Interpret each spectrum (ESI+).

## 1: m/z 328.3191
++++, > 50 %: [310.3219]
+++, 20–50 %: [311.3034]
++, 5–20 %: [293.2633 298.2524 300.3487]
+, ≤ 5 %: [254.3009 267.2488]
Best ion formula, uncertain: C20H42NO2+. Some main peaks are unassigned, so the spectrum may be mixed. tR 1671 s.

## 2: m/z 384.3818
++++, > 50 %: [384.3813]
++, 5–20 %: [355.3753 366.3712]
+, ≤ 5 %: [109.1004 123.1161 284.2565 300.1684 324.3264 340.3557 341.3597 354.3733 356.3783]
Best ion formula, uncertain: C24H50NO2+. tR 1681 s.

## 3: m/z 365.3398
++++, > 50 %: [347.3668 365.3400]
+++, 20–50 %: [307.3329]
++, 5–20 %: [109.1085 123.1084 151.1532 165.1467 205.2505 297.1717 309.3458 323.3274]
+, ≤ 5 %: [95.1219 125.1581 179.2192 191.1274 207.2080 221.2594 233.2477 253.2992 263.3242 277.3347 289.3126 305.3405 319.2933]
The ion is C24H45O2+. This scan alone may not settle the call. Some main peaks are unassigned, so the spectrum may be mixed. tR 1650 s.

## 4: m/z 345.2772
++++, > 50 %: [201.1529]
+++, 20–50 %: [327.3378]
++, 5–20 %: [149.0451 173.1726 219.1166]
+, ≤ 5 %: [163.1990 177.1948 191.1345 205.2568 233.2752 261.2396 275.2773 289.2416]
The ion is C23H37O2+. This scan alone may not settle the call. tR 1659 s.

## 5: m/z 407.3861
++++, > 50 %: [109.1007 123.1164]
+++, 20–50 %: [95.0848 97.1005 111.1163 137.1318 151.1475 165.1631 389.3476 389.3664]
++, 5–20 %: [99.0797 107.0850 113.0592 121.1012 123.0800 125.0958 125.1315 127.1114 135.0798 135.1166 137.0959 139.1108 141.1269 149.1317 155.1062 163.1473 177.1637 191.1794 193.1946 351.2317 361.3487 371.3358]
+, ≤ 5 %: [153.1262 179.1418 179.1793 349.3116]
Probably FA 27:2, C27H50O2, as [M+H]+. Estimated probability 0.74. tR 1650 s.
Annotated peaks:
m/z 95.0848 C7H11+
m/z 97.1005 C7H13+
m/z 99.0797 C6H11O+
m/z 107.0850 C8H11+
m/z 109.1007 C8H13+
m/z 111.1163 C8H15+
m/z 113.0592 C6H9O2+
m/z 121.1012 C9H13+
m/z 123.0800 C8H11O+
m/z 123.1164 C9H15+
m/z 125.0958 C8H13O+
m/z 125.1315 C9H17+
m/z 127.1114 C8H15O+
m/z 135.0798 C9H11O+
m/z 135.1166 C10H15+
m/z 137.0959 C9H13O+
m/z 137.1318 C10H17+
m/z 139.1108 C9H15O+
m/z 141.1269 C9H17O+
m/z 149.1317 C11H17+
m/z 151.1475 C11H19+
m/z 153.1262 C10H17O+
m/z 155.1062 C9H15O2+
m/z 163.1473 C12H19+
m/z 165.1631 C12H21+
m/z 177.1637 C13H21+
m/z 179.1418 C12H19O+
m/z 179.1793 C13H23+
m/z 191.1794 C14H23+
m/z 193.1946 C14H25+

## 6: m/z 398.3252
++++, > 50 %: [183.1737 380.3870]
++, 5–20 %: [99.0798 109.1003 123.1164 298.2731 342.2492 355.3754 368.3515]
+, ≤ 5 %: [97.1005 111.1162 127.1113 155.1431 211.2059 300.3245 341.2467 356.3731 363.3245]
Best ion formula, uncertain: C23H44NO4+. This scan alone may not settle the call. tR 1660 s.

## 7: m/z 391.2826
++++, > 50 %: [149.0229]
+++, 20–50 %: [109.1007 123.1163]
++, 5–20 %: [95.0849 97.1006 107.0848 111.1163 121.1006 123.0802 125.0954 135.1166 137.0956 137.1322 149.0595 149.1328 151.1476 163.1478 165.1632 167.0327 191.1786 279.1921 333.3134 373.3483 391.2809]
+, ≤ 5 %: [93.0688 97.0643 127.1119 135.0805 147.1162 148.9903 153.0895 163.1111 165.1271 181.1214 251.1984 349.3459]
Ion C24H39O4+, likely [M+H]+ of C24H38O4; structure open. Estimated probability 0.85. tR 1718 s.
Ranked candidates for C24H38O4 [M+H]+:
0.11 Dioctyl Phthalate, CCCCCCCCOC(=O)c1ccccc1C(=O)OCCCCCCCC
0.04 2-hexadecoxycarbonylbenzoic acid, CCCCCCCCCCCCCCCCOC(=O)c1ccccc1C(=O)O
0.04 2-(14-methylpentadecoxycarbonyl)benzoic acid, CC(C)CCCCCCCCCCCCCOC(=O)c1ccccc1C(=O)O
0.04 Diisooctyl phthalate, CC(C)CCCCCOC(=O)c1ccccc1C(=O)OCCCCCC(C)C
0.77 something else
Annotated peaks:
m/z 95.0849 C7H11+
m/z 97.1006 C7H13+
m/z 107.0848 C8H11+
m/z 109.1007 C8H13+
m/z 111.1163 C8H15+
m/z 121.1006 C9H13+
m/z 123.0802 C8H11O+
m/z 123.1163 C9H15+
m/z 125.0954 C8H13O+
m/z 135.0805 C9H11O+
m/z 135.1166 C10H15+
m/z 137.0956 C9H13O+
m/z 137.1322 C10H17+
m/z 147.1162 C11H15+
m/z 149.0229 C8H5O3+
m/z 149.0595 C9H9O2+
m/z 149.1328 C11H17+
m/z 151.1476 C11H19+
m/z 163.1111 C11H15O+
m/z 163.1478 C12H19+
m/z 165.1632 C12H21+
m/z 167.0327 C8H7O4+
m/z 181.1214 C11H17O2+
m/z 191.1786 C14H23+
m/z 391.2809 C24H39O4+ (precursor)

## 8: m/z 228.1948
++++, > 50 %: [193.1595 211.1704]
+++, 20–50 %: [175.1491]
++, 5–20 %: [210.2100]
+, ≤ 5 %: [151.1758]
The ion is C13H26NO2+. tR 1709 s.

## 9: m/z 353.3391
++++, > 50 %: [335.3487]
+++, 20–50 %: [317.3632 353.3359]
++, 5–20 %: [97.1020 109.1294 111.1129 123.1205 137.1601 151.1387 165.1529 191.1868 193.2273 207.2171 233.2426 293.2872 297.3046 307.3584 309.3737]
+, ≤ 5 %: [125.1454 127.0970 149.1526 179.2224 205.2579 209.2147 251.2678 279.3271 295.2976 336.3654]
The ion is C23H45O2+. This scan alone may not settle the call. Some main peaks are unassigned, so the spectrum may be mixed. tR 1652 s.

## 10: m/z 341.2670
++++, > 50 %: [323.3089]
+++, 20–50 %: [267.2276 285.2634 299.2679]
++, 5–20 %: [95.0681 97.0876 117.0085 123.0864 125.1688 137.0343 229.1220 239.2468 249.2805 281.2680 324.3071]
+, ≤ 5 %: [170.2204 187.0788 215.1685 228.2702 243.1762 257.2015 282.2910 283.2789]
Best ion formula, uncertain: C20H37O4+. This scan alone may not settle the call. tR 1697 s.

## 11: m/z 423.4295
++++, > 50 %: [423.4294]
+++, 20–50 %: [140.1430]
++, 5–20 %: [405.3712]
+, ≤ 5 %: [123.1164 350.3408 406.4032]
Tentatively N-(2,2,6,6-tetramethylpiperidin-4-yl)octadecanamide, CCCCCCCCCCCCCCCCCC(=O)NC1CC(C)(C)NC(C)(C)C1 or a related isomer (C27H54N2O, [M+H]+). Estimated probability 0.63. tR 1694 s.
Ranked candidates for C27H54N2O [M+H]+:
0.63 N-(2,2,6,6-tetramethylpiperidin-4-yl)octadecanamide, CCCCCCCCCCCCCCCCCC(=O)NC1CC(C)(C)NC(C)(C)C1
0.37 something else
Annotated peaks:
m/z 123.1164 C9H15+
m/z 140.1430 C9H18N+
m/z 423.4294 C27H55N2O+ (precursor)

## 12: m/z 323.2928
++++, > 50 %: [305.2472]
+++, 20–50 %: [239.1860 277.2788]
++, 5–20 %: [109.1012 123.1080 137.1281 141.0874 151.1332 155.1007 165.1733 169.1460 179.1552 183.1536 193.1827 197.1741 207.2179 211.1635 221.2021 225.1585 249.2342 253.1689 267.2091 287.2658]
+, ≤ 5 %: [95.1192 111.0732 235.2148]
Best ion formula, uncertain: C21H39O2+. This scan alone may not settle the call. Some main peaks are unassigned, so the spectrum may be mixed. tR 1684 s.

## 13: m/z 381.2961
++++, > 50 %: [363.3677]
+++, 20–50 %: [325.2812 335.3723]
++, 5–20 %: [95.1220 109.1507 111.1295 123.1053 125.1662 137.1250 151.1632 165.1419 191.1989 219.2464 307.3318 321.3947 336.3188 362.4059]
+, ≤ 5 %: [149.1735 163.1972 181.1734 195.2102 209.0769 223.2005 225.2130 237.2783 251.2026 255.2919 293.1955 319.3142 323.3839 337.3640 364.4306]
Best ion formula, uncertain: C21H42NaO4+. Another ion of the same compound would help confirm this. tR 1703 s.

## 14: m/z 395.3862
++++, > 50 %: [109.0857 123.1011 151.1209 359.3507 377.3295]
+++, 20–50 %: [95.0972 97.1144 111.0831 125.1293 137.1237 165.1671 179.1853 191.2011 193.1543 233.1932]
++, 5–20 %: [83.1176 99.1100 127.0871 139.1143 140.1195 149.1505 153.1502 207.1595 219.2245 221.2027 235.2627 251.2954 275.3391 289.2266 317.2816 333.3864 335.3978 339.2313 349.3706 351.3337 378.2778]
The ion is C26H51O2+. This scan alone may not settle the call. Some main peaks are unassigned, so the spectrum may be mixed. tR 1685 s.

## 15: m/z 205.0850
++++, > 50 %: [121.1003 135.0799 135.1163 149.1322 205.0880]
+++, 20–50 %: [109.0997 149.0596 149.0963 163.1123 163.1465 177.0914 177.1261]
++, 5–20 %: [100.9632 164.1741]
Best ion formula, uncertain: C12H13O3+. tR 1696 s.

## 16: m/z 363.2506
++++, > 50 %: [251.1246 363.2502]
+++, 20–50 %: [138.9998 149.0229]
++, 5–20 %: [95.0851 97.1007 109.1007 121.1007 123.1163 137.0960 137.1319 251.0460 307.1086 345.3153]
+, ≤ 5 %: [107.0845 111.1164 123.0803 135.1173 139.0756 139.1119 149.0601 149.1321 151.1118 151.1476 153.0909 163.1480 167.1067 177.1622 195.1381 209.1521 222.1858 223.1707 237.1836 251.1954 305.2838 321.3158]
Tentatively Bis(2-ethylhexyl), CCCCC(CC)COC(=O)C=CC(=O)OCC(CC)CCCC (C20H36O4, [M+Na]+). This scan alone may not settle the call. Estimated probability 0.61. tR 1646 s.
Ranked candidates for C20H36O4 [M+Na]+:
0.61 Bis(2-ethylhexyl), CCCCC(CC)COC(=O)C=CC(=O)OCC(CC)CCCC
0.05 2-Butenedioic acid (2Z)-, dioctyl ester, CCCCCCCCOC(=O)C=CC(=O)OCCCCCCCC
0.34 something else
Annotated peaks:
m/z 95.0851 C7H11+
m/z 97.1007 C7H13+
m/z 107.0845 C8H11+
m/z 109.1007 C8H13+
m/z 111.1164 C8H15+
m/z 121.1007 C9H13+
m/z 123.0803 C8H11O+
m/z 123.1163 C9H15+
m/z 135.1173 C10H15+
m/z 137.0960 C9H13O+
m/z 137.1319 C10H17+
m/z 138.9998 C4H4NaO4+
m/z 139.1119 C9H15O+
m/z 149.0601 C9H9O2+
m/z 149.1321 C11H17+
m/z 151.1118 C10H15O+
m/z 151.1476 C11H19+
m/z 153.0909 C9H13O2+
m/z 163.1480 C12H19+
m/z 167.1067 C10H15O2+
m/z 237.1836 C15H25O2+
m/z 251.1246 C12H20NaO4+
m/z 363.2502 C20H36NaO4+ (precursor)

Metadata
Organism: Homo sapiens
Mass spectrometer: LTQ Orbitrap Velos
Extract: MPLEx chloroform phase (lipids)
Treatment: mock infection
Method: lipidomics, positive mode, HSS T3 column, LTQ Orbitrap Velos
Time: 36 h
Material: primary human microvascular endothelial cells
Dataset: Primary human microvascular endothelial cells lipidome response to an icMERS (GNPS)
